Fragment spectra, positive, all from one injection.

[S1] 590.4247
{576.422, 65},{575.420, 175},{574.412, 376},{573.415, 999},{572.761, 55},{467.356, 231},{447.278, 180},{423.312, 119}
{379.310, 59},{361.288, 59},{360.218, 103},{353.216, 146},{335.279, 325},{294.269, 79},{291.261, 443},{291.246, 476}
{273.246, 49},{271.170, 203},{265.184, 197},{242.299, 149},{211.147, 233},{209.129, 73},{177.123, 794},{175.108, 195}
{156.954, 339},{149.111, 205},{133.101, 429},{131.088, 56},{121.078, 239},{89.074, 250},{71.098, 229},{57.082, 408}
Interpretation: The ion is C31H60NO9+. This scan alone may not settle the call. RT 153 s.

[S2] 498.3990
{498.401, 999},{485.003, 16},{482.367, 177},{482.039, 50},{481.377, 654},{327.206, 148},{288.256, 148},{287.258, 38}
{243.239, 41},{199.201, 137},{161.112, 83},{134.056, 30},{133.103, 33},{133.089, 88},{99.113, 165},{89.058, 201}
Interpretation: The ion is C25H56NO8+. This scan alone may not settle the call. RT 150 s.

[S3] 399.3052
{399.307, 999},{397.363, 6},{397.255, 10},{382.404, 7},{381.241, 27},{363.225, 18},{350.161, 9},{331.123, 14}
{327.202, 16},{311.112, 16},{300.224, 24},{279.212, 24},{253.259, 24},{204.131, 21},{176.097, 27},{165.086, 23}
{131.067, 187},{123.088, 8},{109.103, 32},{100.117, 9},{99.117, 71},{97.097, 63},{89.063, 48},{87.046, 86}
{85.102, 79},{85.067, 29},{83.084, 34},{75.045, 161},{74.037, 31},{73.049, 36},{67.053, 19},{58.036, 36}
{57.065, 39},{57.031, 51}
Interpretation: Fragments with one fitting formula: 99.117 C7H15+, 85.102 C6H13+, 75.045 C3H7O2+. RT 164 s.

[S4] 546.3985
{546.392, 80} "C29H56NO8+ precursor",{531.364, 128},{530.359, 64},{529.390, 83},{529.361, 179},{423.292, 69} "C21H43O8+",{404.224, 77},{403.221, 232}
{336.252, 86},{335.252, 80},{315.164, 62},{307.207, 49} "C15H31O6+",{291.219, 303},{274.207, 43},{243.270, 82},{242.261, 43}
{237.130, 57} "C10H21O6+",{221.122, 53},{219.156, 47},{209.100, 97} "C8H17O6+",{191.100, 48},{177.095, 346},{177.071, 42} "C14H9+",{176.082, 59}
{166.081, 104},{165.077, 203} "C6H13O5+",{147.062, 84},{133.072, 999},{121.052, 124},{119.074, 89},{89.048, 755},{87.031, 134}
{85.092, 59},{72.077, 67},{71.074, 150},{57.059, 210}
Interpretation: The ion is C29H56NO8+. This scan alone may not settle the call. RT 154 s.

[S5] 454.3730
{438.340, 52} "C22H48NO7+ (CH4 lost)",{437.350, 94} "C23H49O7+ (NH3 lost)",{402.910, 41},{349.290, 37},{318.078, 21},{305.275, 20},{284.179, 32},{283.175, 196} "C12H27O7+"
{243.228, 98},{239.147, 66} "C10H23O6+",{221.135, 39},{199.203, 41},{195.121, 69} "C8H19O5+",{177.110, 226} "C8H17O4+",{134.085, 63},{133.085, 558} "C6H13O3+"
{117.086, 45},{113.129, 40},{111.115, 38},{100.117, 30},{98.104, 35},{90.063, 77},{89.058, 999} "C4H9O2+",{87.042, 21}
{86.104, 40},{85.100, 148} "C6H13+",{73.063, 70} "C4H9O+",{71.085, 284} "C5H11+",{58.075, 49},{57.068, 140}
Interpretation: Tentatively CCCCCCCCCCCOCCOCCOCCOCCOCCOCCO or a related isomer (C23H48O7, [M+NH4]+). Class: Organooxygen compounds. RT 150 s.
Candidates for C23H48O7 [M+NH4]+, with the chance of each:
CCCCCCCCCCCOCCOCCOCCOCCOCCOCCO 65%
other 35%

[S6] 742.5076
{742.509, 618} "C40H72NO11+ precursor",{707.465, 217} "C40H67O10+ (H2O + NH3 lost)",{693.434, 148},{689.466, 77} "C40H65O9+ (2 H2O + NH3 lost)",{689.441, 94},{677.472, 63},{677.430, 120},{676.448, 399}
{675.441, 999} "C39H63O9+ (CH9NO2 lost)",{658.433, 198},{657.429, 404} "C39H61O8+ (CH11NO3 lost)",{655.383, 90},{599.313, 71},{461.323, 84} "C28H45O5+",{452.304, 89} "C25H42NO6+",{449.291, 131} "C26H41O6+"
{435.315, 126},{413.269, 104} "C19H41O9+",{412.288, 69} "C19H42NO8+",{407.271, 91} "C31H35+",{405.267, 114},{383.191, 67} "C16H31O10+",{353.239, 70},{350.243, 70}
{349.240, 147},{275.198, 63} "C18H27O2+",{231.155, 76},{217.168, 69},{215.162, 64} "C12H23O3+",{173.132, 151} "C13H17+",{161.958, 89},{157.125, 124}
{125.092, 82},{115.073, 72},{59.050, 138} "C3H7O+",{55.052, 105}
Interpretation: [M+NH4]+ of C40H68O11; best candidate, uncertain: Nigericin, COC1CC(CC2CCC(C)C(C(C)C(=O)O)O2)OC2(OC(C)(C3CCC(C)(C4OC(C5OC(O)(CO)C(C)CC5C)CC4C)O3)CC2C)C1C. RT 166 s.
Candidates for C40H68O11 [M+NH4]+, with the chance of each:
Nigericin, COC1CC(CC2CCC(C)C(C(C)C(=O)O)O2)OC2(OC(C)(C3CCC(C)(C4OC(C5OC(O)(CO)C(C)CC5C)CC4C)O3)CC2C)C1C 61%
Abierixin, COC1CC(CC(O)CCC(C)C=C(C)C(=O)O)OC2(OC(C)(C3CCC(C)(C4OC(C5OC(O)(CO)C(C)CC5C)CC4C)O3)CC2C)C1C 7%
other 32%

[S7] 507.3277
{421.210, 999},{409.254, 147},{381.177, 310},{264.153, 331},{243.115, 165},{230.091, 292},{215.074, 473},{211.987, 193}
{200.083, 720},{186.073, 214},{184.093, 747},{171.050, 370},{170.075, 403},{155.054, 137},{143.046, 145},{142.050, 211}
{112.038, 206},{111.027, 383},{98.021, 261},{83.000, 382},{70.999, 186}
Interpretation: Ion formula probably C27H48NaO7+. Another ion of the same compound would help confirm this. RT 154 s.

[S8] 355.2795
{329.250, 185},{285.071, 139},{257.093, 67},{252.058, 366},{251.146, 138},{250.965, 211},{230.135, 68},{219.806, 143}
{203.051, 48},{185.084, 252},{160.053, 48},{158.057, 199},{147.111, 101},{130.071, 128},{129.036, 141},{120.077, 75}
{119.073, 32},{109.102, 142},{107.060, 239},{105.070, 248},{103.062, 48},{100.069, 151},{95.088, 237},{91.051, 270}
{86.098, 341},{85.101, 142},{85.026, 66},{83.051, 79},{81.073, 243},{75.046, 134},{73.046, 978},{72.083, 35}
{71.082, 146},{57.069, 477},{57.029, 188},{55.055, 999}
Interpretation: Reads as siloxane background ion. This scan alone may not settle the call. RT 162 s.

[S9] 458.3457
{441.308, 36},{355.317, 86} "C22H43O3+",{354.311, 153},{335.264, 34},{335.245, 84} "C17H35O6+",{317.166, 195},{316.168, 123},{315.167, 583}
{301.159, 110},{292.218, 195},{291.245, 228},{288.196, 71},{279.198, 160},{271.148, 119},{251.154, 118},{247.187, 208}
{246.095, 102} "C10H16NO6+",{243.191, 113},{227.114, 105},{221.121, 46},{218.093, 115},{177.092, 288} "C11H13O2+",{166.070, 64} "C5H12NO5+",{165.077, 283} "C6H13O5+"
{150.033, 193},{149.086, 38},{140.052, 79},{135.083, 63},{134.073, 89},{133.073, 999},{121.053, 576},{89.050, 717}
{85.090, 747},{71.025, 68}
Interpretation: Ion formula probably C25H48NO6+. Another ion of the same compound would help confirm this. RT 157 s.

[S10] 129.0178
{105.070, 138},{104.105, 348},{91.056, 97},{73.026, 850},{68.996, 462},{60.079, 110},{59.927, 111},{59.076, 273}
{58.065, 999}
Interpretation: The ion is C5H5O4+. This scan alone may not settle the call. Some main peaks are unassigned, so the spectrum may be mixed. RT 163 s.

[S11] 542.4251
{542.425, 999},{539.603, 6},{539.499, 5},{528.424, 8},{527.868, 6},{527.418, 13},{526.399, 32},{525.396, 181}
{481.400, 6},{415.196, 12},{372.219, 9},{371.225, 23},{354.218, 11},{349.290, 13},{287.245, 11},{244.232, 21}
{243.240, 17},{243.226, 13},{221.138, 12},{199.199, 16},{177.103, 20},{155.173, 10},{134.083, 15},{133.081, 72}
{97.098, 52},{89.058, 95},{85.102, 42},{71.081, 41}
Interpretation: The ion is C27H60NO9+. This scan alone may not settle the call. RT 149 s.

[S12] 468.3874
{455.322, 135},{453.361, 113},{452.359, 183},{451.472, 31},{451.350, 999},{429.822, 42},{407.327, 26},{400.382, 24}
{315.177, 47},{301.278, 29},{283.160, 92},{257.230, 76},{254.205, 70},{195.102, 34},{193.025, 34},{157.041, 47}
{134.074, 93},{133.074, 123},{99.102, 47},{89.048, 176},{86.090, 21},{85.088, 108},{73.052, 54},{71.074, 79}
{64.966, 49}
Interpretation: The ion is C24H54NO7+. This scan alone may not settle the call. RT 157 s.

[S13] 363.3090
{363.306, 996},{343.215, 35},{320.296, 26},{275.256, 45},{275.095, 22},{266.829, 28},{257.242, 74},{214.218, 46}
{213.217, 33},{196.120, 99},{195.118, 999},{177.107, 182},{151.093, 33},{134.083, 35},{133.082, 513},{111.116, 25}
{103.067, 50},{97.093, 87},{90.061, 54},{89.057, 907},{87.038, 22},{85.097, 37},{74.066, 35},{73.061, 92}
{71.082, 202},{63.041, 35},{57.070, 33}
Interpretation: The ion is C20H43O5+. This scan alone may not settle the call. RT 159 s.

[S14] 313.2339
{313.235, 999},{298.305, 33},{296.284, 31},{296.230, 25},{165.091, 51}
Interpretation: The ion is C16H34NaO4+. Another ion of the same compound would help confirm this. RT 146 s.

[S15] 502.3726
{486.280, 42},{247.195, 90},{213.245, 92},{178.127, 46},{174.116, 28},{165.076, 240} "C6H13O5+",{149.084, 92},{147.064, 186} "C6H11O4+"
{135.107, 22},{135.066, 57} "C5H11O4+",{133.072, 334},{122.058, 56},{121.053, 422},{107.069, 166} "C4H11O3+",{93.056, 95},{91.042, 51}
{90.051, 101},{89.048, 855},{85.088, 245},{72.077, 99},{71.074, 618},{57.059, 999}
Interpretation: Ion formula probably C27H52NO7+. This scan alone may not settle the call. RT 154 s.

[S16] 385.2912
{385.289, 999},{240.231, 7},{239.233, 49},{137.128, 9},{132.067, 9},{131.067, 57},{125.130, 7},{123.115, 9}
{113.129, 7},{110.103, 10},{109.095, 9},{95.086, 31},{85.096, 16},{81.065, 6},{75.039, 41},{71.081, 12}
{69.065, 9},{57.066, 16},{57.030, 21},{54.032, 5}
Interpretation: Ion formula probably C20H42NaO5+. Another ion of the same compound would help confirm this. RT 159 s.

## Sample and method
Sample origin: Antarctic bacteria
Acquired on: Agilent QTOF
Title: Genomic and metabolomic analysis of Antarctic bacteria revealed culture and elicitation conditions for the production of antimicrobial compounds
